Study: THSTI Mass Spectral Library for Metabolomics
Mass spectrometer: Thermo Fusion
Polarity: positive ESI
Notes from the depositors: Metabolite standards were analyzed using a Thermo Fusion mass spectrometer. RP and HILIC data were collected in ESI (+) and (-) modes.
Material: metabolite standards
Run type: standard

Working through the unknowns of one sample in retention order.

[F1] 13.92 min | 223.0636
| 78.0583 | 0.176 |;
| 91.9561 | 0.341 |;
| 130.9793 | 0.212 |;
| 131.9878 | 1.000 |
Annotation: Probably not a sample metabolite as such: iron adduct ion, FeC8H15N4+.

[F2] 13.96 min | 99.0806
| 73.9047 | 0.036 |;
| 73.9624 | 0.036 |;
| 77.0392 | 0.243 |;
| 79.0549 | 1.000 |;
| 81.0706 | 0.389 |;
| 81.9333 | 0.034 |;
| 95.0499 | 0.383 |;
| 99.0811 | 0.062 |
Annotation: Ion C6H11O+, likely [M+H]+ of C6H10O; structure open.

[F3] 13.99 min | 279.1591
| 102.9427 | 0.030 |;
| 149.0234 | 1.000 | = C8H5O3+ (C8H18O lost);
| 162.9553 | 0.035 |;
| 219.0581 | 0.041 |;
| 240.1201 | 0.032 |
Annotation: Ion C16H23O4+, likely [M+H]+ of C16H22O4; structure open.
Possible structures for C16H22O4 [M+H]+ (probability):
  0.30 Diisobutyl phthalate, CC(C)COC(=O)c1ccccc1C(=O)OCC(C)C
  0.07 Dibutyl phthalate, CCCCOC(=O)c1ccccc1C(=O)OCCCC
  0.05 Octyl hydrogen phthalate, CCCCCCCCOC(=O)c1ccccc1C(=O)O
  0.58 something else

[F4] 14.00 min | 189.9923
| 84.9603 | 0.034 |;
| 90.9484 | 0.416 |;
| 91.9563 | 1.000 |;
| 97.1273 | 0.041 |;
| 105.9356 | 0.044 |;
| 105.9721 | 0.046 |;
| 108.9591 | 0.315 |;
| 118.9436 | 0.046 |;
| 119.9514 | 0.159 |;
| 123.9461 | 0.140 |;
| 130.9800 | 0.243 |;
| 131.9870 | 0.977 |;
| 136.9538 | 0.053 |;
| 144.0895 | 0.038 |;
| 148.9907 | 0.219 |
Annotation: Likely inorganic or metal-containing ion.

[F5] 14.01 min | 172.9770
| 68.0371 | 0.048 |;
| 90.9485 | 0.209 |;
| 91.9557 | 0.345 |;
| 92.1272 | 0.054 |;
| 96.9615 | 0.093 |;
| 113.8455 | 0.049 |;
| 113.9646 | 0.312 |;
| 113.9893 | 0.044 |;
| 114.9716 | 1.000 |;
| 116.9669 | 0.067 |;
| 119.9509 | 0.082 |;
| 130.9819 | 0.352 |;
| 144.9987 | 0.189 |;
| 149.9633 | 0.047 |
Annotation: Likely inorganic or metal-containing ion.
